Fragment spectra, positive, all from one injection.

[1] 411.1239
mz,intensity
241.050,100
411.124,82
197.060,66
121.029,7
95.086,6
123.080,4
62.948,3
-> Candidate ion formulas, none certain: C26H19O5+ (score 0.73, explains 93%). If C26H19O5+: assigned ions: 241.050 C14H9O4+, 197.060 C13H9O2+, 121.029 C7H5O2+. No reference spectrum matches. Retention 17.9 min.

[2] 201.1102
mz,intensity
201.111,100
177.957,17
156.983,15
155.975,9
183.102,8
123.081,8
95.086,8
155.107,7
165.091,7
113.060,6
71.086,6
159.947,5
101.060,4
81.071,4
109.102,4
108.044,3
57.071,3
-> By mass alone: 71.086 C5H11+, 57.071 C4H9+. Formula: undetermined. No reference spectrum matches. Retention 18.0 min.

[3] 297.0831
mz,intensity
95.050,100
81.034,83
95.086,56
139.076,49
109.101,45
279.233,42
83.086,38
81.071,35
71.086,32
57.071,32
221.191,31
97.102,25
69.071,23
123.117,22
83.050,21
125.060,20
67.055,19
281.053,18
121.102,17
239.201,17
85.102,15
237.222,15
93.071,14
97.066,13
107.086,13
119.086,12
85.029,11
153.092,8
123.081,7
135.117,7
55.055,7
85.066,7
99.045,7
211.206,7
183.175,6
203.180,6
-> By mass alone: 97.066 C6H9O+, 95.086 C7H11+, 95.050 C6H7O+, 93.071 C7H9+, 85.102 C6H13+, 85.066 C5H9O+, 85.029 C4H5O2+, 83.086 C6H11+, 83.050 C5H7O+, 81.071 C6H9+, 81.034 C5H5O+, 71.086 C5H11+, 69.071 C5H9+, 67.055 C5H7+, 57.071 C4H9+, 55.055 C4H7+. Formula: undetermined. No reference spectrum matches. Retention 18.0 min.

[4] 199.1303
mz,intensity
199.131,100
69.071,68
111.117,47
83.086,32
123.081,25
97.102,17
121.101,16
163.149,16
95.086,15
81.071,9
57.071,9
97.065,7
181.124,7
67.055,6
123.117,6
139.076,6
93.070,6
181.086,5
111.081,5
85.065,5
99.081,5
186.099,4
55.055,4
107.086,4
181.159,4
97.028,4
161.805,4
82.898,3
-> By mass alone: 57.071 C4H9+. Formula: undetermined. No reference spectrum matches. Retention 18.0 min.

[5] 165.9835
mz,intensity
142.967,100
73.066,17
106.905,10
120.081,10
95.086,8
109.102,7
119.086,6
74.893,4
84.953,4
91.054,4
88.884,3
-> Formula: undetermined. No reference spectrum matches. Retention 17.9 min.

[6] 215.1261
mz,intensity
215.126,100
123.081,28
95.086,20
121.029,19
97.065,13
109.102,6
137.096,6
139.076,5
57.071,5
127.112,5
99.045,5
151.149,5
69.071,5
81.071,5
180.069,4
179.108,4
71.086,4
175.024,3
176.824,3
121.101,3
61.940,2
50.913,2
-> By mass alone: 71.086 C5H11+, 57.071 C4H9+. Formula: undetermined. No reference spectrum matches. Retention 17.9 min.

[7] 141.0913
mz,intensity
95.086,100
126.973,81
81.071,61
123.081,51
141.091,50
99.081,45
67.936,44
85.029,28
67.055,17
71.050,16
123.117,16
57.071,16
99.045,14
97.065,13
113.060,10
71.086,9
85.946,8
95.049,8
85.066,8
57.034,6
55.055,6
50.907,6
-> Likely formula C8H12O2 ([M+H]+, ion C8H13O2+). Estimated probability 0.75. Retention 17.9 min.
Peaks:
  141.091 C8H13O2+ (precursor)
  113.060 C6H9O2+ (C2H4 lost)
  99.081 C6H11O+ (C2H2O lost)
  99.045 C5H7O2+ (C3H6 lost)
  97.065 C6H9O+ (C2H4O lost)
  95.086 C7H11+ (CH2O2 lost)
  95.049 C6H7O+ (C2H6O lost)
  85.066 C5H9O+ (C3H4O lost)
  85.029 C4H5O2+ (C4H8 lost)
  81.071 C6H9+ (C2H4O2 lost)
  71.086 C5H11+ (C3H2O2 lost)
  71.050 C4H7O+ (C4H6O lost)
  67.055 C5H7+ (C3H6O2 lost)
  57.071 C4H9+ (C4H4O2 lost)
  57.034 C3H5O+ (C5H8O lost)
  55.055 C4H7+ (C4H6O2 lost)
Ranked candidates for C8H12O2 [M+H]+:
  4-ethenyl-4-methyloxan-2-one, C=CC1(C)CCOC(=O)C1 0.06
  5-(2-methylprop-2-enyl)oxolan-2-one, C=C(C)CC1CCC(=O)O1 0.04
  none of these 0.90

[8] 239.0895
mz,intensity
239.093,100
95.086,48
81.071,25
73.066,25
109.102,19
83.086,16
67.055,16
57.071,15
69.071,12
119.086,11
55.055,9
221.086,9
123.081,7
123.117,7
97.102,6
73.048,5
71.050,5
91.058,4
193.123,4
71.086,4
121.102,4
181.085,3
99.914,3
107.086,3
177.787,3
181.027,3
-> By mass alone: 109.102 C8H13+, 107.086 C8H11+, 97.102 C7H13+, 95.086 C7H11+, 83.086 C6H11+, 81.071 C6H9+, 73.066 C4H9O+, 71.086 C5H11+, 71.050 C4H7O+, 69.071 C5H9+, 67.055 C5H7+, 57.071 C4H9+, 55.055 C4H7+. Candidate ion formulas, none certain: C10H16NaO5+ (score 0.09, explains 86%). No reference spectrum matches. Retention 18.0 min.

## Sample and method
Source given for the study: C57BL/6
Instrument: Q-Exactive
Study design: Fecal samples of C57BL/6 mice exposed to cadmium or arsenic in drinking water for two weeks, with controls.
Method: nanoLC Q-Exactive positive DDA
Study: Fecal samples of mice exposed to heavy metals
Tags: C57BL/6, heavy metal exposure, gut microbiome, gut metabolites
